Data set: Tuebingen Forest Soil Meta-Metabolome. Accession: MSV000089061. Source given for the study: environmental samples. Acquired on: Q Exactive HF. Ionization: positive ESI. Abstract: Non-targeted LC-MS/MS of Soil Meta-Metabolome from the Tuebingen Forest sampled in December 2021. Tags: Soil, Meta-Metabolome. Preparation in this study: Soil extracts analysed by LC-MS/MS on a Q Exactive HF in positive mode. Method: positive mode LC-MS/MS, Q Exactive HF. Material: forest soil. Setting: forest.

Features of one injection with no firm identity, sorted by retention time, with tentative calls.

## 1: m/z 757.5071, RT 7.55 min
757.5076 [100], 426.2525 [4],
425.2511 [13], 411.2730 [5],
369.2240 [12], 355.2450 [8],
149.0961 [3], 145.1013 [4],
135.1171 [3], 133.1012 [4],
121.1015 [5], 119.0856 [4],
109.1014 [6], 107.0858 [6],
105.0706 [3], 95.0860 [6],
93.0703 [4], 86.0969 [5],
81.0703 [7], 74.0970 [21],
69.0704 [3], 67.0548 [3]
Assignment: Fragments with one fitting formula: 149.0961 C10H13O+, 119.0856 C9H11+, 109.1014 C8H13+, 107.0858 C8H11+, 95.0860 C7H11+, 93.0703 C7H9+, 86.0969 C5H12N+, 81.0703 C6H9+, 74.0970 C4H12N+, 69.0704 C5H9+. Often a marker: 86.0969 (leucine or isoleucine immonium); isomers are possible.

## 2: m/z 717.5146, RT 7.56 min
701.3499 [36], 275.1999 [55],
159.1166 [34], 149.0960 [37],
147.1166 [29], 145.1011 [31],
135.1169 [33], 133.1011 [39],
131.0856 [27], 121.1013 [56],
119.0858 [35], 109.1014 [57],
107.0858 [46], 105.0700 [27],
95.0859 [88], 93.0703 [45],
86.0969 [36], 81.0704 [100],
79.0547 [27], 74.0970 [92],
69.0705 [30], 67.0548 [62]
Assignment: Fragments with one fitting formula: 149.0960 C10H13O+, 119.0858 C9H11+, 109.1014 C8H13+, 107.0858 C8H11+, 105.0700 C8H9+, 95.0859 C7H11+, 93.0703 C7H9+, 86.0969 C5H12N+, 81.0704 C6H9+, 79.0547 C6H7+. Often a marker: 86.0969 (leucine or isoleucine immonium); isomers are possible.

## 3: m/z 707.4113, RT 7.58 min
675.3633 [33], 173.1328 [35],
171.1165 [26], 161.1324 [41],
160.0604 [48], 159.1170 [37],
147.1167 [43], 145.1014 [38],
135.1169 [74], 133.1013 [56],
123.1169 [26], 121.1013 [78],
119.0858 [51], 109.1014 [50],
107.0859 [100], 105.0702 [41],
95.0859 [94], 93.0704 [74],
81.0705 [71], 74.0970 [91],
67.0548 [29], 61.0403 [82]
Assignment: Fragments with one fitting formula: 173.1328 C13H17+, 171.1165 C13H15+, 161.1324 C12H17+, 160.0604 C6H10NO4+, 119.0858 C9H11+, 109.1014 C8H13+, 107.0859 C8H11+, 105.0702 C8H9+, 95.0859 C7H11+, 93.0704 C7H9+.

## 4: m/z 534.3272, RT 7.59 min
355.2670 [17], 354.2636 [69] "C20H36NO4+",
337.2563 [25], 336.2527 [100] "C20H34NO3+",
252.2319 [13] "C16H30NO+", 147.1165 [9],
135.1171 [11], 133.1012 [11],
123.1168 [8], 121.1013 [12],
119.0855 [12] "C9H11+", 109.1014 [19] "C8H13+",
107.0858 [14] "C8H11+", 95.0859 [29] "C7H11+",
93.0702 [13] "C7H9+", 85.0287 [11] "C4H5O2+",
83.0861 [12] "C6H11+", 81.0704 [28] "C6H9+",
74.0969 [62] "C4H12N+", 69.0705 [15] "C5H9+",
67.0549 [15] "C5H7+", 57.0706 [14] "C4H9+"
Assignment: Likely formula C26H47NO10 ([M+H]+, ion C26H48NO10+).

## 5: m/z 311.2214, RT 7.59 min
267.1739 [57], 211.1117 [39],
185.0960 [100], 171.1166 [21] "C13H15+",
159.0800 [30] "C11H11O+", 145.1010 [42],
145.0650 [31] "C10H9O+", 137.0962 [25] "C9H13O+",
137.0597 [34] "C8H9O2+", 135.1167 [24],
133.1012 [24], 131.0856 [26],
121.1014 [36], 119.0857 [24] "C9H11+",
109.1014 [31] "C8H13+", 107.0858 [44] "C8H11+",
107.0494 [38] "C7H7O+", 95.0860 [49] "C7H11+",
93.0701 [44] "C7H9+", 81.0704 [60] "C6H9+",
69.0704 [39] "C5H9+", 67.0548 [36] "C5H7+"
Assignment: Ion formula probably C18H31O4+.

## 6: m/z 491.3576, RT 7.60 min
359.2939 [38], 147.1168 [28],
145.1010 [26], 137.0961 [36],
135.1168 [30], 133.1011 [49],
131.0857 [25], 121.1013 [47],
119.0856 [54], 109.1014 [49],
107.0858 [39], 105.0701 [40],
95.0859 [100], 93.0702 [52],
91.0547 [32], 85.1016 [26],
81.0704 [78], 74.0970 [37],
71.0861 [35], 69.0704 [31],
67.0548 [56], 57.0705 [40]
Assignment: Fragments with one fitting formula: 137.0961 C9H13O+, 119.0856 C9H11+, 109.1014 C8H13+, 107.0858 C8H11+, 105.0701 C8H9+, 95.0859 C7H11+, 93.0702 C7H9+, 91.0547 C7H7+, 85.1016 C6H13+, 81.0704 C6H9+, 74.0970 C4H12N+, 69.0704 C5H9+. Often a marker: 91.0547 (benzyl or tropylium); isomers are possible.

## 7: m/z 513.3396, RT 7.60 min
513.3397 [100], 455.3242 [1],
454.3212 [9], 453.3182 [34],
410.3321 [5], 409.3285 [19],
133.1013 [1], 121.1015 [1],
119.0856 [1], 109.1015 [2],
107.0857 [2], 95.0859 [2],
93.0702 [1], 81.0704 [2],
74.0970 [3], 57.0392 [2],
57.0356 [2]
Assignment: Mass differences fit C2H4O2 to 453.3182. Fragments with one fitting formula: 109.1015 C8H13+, 107.0857 C8H11+, 95.0859 C7H11+, 81.0704 C6H9+, 74.0970 C4H12N+. Ranked ion formulas (unconfirmed): C26H50NaO8+ (score 0.16, explains 57%).

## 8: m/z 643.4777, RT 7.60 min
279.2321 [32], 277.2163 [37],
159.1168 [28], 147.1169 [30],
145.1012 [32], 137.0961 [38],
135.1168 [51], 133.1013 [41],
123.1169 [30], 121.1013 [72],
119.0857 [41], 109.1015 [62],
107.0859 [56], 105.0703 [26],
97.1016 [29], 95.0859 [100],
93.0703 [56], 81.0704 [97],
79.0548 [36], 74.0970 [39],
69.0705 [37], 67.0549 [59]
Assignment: Fragments with one fitting formula: 137.0961 C9H13O+, 119.0857 C9H11+, 109.1015 C8H13+, 107.0859 C8H11+, 105.0703 C8H9+, 97.1016 C7H13+, 95.0859 C7H11+, 93.0703 C7H9+, 81.0704 C6H9+, 74.0970 C4H12N+.

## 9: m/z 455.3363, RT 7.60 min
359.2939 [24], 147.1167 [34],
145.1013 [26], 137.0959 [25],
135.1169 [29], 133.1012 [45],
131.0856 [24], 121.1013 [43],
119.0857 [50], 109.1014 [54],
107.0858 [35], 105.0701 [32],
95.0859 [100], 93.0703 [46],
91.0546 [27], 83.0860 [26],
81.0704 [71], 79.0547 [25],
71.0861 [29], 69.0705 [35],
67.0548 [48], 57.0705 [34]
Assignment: Fragments with one fitting formula: 137.0959 C9H13O+, 119.0857 C9H11+, 109.1014 C8H13+, 107.0858 C8H11+, 105.0701 C8H9+, 95.0859 C7H11+, 93.0703 C7H9+, 91.0546 C7H7+, 83.0860 C6H11+, 81.0704 C6H9+, 79.0547 C6H7+. Often a marker: 91.0546 (benzyl or tropylium); isomers are possible.

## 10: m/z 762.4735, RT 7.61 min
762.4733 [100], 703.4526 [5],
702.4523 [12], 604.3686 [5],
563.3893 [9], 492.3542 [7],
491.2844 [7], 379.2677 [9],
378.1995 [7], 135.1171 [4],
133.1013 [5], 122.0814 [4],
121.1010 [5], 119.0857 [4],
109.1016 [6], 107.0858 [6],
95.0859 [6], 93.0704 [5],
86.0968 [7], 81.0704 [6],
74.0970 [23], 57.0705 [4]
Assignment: Mass differences fit C2H4O2 to 702.4523. Fragments with one fitting formula: 122.0814 C4H12NO3+, 119.0857 C9H11+, 109.1016 C8H13+, 107.0858 C8H11+, 95.0859 C7H11+, 93.0704 C7H9+, 86.0968 C5H12N+. Often a marker: 86.0968 (leucine or isoleucine immonium); isomers are possible.

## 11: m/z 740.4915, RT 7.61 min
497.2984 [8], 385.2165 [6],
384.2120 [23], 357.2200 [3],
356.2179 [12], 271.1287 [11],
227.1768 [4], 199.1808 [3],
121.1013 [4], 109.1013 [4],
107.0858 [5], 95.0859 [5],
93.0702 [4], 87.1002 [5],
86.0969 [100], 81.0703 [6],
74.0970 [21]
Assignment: Fragments with one fitting formula: 86.0969 C5H12N+, 81.0703 C6H9+. Often a marker: 86.0969 (leucine or isoleucine immonium); isomers are possible.

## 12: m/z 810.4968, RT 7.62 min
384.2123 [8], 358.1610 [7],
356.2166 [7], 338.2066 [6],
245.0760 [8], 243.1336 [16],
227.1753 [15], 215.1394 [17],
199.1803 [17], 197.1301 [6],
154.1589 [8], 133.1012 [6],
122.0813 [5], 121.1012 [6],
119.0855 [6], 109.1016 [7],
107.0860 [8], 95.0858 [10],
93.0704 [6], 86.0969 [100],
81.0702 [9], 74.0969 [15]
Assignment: Fragments with one fitting formula: 154.1589 C10H20N+, 122.0813 C4H12NO3+, 119.0855 C9H11+, 109.1016 C8H13+, 107.0860 C8H11+, 95.0858 C7H11+, 86.0969 C5H12N+, 81.0702 C6H9+, 74.0969 C4H12N+. Often a marker: 86.0969 (leucine or isoleucine immonium); isomers are possible.

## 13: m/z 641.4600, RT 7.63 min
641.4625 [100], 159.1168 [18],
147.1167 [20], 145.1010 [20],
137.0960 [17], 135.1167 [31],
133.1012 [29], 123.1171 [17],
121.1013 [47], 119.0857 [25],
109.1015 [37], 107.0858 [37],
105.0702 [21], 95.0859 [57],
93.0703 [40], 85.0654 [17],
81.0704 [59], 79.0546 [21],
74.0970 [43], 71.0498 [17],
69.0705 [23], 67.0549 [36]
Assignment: Fragments with one fitting formula: 137.0960 C9H13O+, 119.0857 C9H11+, 109.1015 C8H13+, 107.0858 C8H11+, 105.0702 C8H9+, 95.0859 C7H11+, 93.0703 C7H9+, 79.0546 C6H7+.

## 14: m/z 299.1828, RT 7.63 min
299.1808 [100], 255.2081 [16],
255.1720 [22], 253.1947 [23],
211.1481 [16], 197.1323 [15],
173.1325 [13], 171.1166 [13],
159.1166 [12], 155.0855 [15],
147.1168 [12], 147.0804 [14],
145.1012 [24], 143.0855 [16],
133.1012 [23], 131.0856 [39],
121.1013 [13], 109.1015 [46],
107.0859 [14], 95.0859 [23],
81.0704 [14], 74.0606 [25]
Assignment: Fragments with one fitting formula: 173.1325 C13H17+, 171.1166 C13H15+, 155.0855 C12H11+, 143.0855 C11H11+, 109.1015 C8H13+, 107.0859 C8H11+, 95.0859 C7H11+, 81.0704 C6H9+.

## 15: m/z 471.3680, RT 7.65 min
147.1166 [17], 135.1167 [24],
133.1011 [17], 123.1170 [24],
121.1013 [40], 109.1015 [48] "C8H13+",
107.0858 [27] "C8H11+", 103.0393 [66] "C4H7O3+",
97.1015 [17] "C7H13+", 95.0859 [95] "C7H11+",
93.0703 [40] "C7H9+", 89.0601 [35],
83.0860 [24] "C6H11+", 81.0704 [100] "C6H9+",
79.0549 [20] "C6H7+", 74.0970 [20],
71.0861 [40] "C5H11+", 69.0705 [55] "C5H9+",
67.0548 [58] "C5H7+", 59.0499 [17] "C3H7O+",
57.0705 [36] "C4H9+", 55.0549 [20] "C4H7+"
Assignment: Likely formula C27H50O6 ([M+H]+, ion C27H51O6+).

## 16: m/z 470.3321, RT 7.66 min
201.1847 [4] "C12H25O2+", 177.1121 [4],
157.1587 [5] "C10H21O+", 147.1014 [5] "C7H15O3+",
147.0651 [7] "C6H11O4+", 133.0859 [14],
131.0704 [5] "C6H11O3+", 117.0912 [4] "C6H13O2+",
113.1327 [4], 104.0427 [5],
103.0756 [20] "C5H11O2+", 103.0393 [100] "C4H7O3+",
95.0859 [6] "C7H11+", 89.0602 [57] "C4H9O2+",
87.0445 [19] "C4H7O2+", 81.0704 [6] "C6H9+",
73.0654 [8] "C4H9O+", 71.0861 [57] "C5H11+",
69.0705 [8] "C5H9+", 67.0549 [3],
59.0498 [19] "C3H7O+", 57.0706 [37] "C4H9+"
Assignment: Tentatively CCCCCCCCOCCOCCOCCOCCOCCOCCOCC(=O)O or a related isomer (C22H44O9, [M+NH4]+).
Chance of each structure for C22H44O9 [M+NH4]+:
CCCCCCCCOCCOCCOCCOCCOCCOCCOCC(=O)O: 41%
something else: 59%

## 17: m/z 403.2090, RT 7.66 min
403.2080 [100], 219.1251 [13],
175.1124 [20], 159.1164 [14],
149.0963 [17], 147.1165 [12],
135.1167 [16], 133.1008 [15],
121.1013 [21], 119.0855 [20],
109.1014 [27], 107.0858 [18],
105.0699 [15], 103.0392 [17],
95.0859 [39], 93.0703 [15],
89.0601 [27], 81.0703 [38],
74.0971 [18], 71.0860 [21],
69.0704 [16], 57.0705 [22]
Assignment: Fragments with one fitting formula: 149.0963 C10H13O+, 119.0855 C9H11+, 109.1014 C8H13+, 107.0858 C8H11+, 105.0699 C8H9+, 103.0392 C4H7O3+, 95.0859 C7H11+, 93.0703 C7H9+, 89.0601 C4H9O2+, 81.0703 C6H9+, 71.0860 C5H11+, 69.0704 C5H9+. Often a marker: 89.0601 (polyethylene glycol unit); isomers are possible.

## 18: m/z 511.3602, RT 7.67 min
201.1846 [5] "C12H25O2+", 177.1120 [5] "C8H17O4+",
157.1587 [5] "C10H21O+", 147.1015 [4] "C7H15O3+",
147.0651 [8] "C6H11O4+", 133.0859 [15],
131.0703 [5] "C6H11O3+", 117.0911 [5] "C6H13O2+",
113.1327 [4] "C8H17+", 103.0755 [13] "C5H11O2+",
103.0393 [100] "C4H7O3+", 89.0601 [59] "C4H9O2+",
87.0445 [17] "C4H7O2+", 73.0654 [10] "C4H9O+",
71.0861 [52] "C5H11+", 69.0705 [5] "C5H9+",
59.0498 [15] "C3H7O+", 57.0705 [35] "C4H9+"
Assignment: Ion formula probably C24H51N2O9+. This ion alone may not settle the call.

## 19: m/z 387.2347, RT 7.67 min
387.2346 [100] "precursor", 330.2328 [2],
329.2294 [12] "C16H34NaO5+ loss of C2H2O2", 218.9902 [1],
89.0599 [1] "C4H9O2+"
Assignment: Ion formula probably C18H36NaO7+.

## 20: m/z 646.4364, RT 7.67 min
177.1120 [4] "C8H17O4+", 157.1587 [5] "C10H21O+",
147.0652 [8] "C6H11O4+", 133.0859 [14],
131.0703 [5] "C6H11O3+", 117.0911 [7] "C6H13O2+",
113.1327 [4], 104.0426 [5],
103.0755 [7] "C5H11O2+", 103.0393 [100] "C4H7O3+",
89.0602 [59] "C4H9O2+", 87.0445 [18] "C4H7O2+",
73.0654 [11] "C4H9O+", 71.0861 [51] "C5H11+",
69.0705 [5] "C5H9+", 59.0498 [10] "C3H7O+",
57.0705 [33] "C4H9+"
Assignment: [M+NH4]+ of C30H60O13; best candidate, uncertain: CCCCCCCCOCCOCCOCCOCCOCCOCCOCCOCCOCCOCCOCC(=O)O.
Chance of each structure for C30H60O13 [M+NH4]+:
CCCCCCCCOCCOCCOCCOCCOCCOCCOCCOCCOCCOCCOCC(=O)O: 64%
something else: 36%

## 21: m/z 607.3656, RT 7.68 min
607.3655 [100] "precursor", 551.3666 [3],
550.3638 [13], 549.3604 [40] "C26H54NaO10+ loss of C2H2O2",
61.0380 [1]
Assignment: Ion formula probably C28H56NaO12+. This ion alone may not settle the call.

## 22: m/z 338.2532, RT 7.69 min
209.1022 [6] "C8H17O6+", 201.1848 [6] "C12H25O2+",
191.0913 [6], 164.0996 [3],
163.0964 [42] "C7H15O4+", 147.1015 [25] "C7H15O3+",
147.0652 [4], 137.0595 [16] "C8H9O2+",
133.0861 [5], 107.0706 [6] "C4H11O3+",
104.0425 [5], 103.0756 [35] "C5H11O2+",
103.0393 [100] "C4H7O3+", 89.0601 [60] "C4H9O2+",
87.0445 [58] "C4H7O2+", 77.0602 [15] "C3H9O2+",
73.0653 [6] "C4H9O+", 72.0896 [5],
71.0861 [65] "C5H11+", 69.0705 [7] "C5H9+",
59.0498 [59] "C3H7O+", 57.0705 [49] "C4H9+"
Assignment: Ion formula probably C16H36NO6+.
